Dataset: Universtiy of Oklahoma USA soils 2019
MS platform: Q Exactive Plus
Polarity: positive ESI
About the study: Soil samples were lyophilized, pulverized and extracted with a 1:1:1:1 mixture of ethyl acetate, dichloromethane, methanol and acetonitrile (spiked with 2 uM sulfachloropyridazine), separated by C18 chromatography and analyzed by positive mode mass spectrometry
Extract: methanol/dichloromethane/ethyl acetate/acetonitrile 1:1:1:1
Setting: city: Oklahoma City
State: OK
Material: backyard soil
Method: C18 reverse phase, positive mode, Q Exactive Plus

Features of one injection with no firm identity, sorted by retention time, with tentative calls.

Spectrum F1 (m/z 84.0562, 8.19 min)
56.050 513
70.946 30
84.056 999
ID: Ion formula probably C3H6N3+. A better scan would help confirm this.

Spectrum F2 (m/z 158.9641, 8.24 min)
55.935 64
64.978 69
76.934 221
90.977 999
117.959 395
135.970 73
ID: Reads as inorganic or metal-containing ion.

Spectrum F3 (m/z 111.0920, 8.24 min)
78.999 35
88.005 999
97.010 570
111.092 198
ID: Ion formula probably C6H11N2+. The call may need more than this one scan. Some main peaks are unassigned, so the spectrum may be mixed.
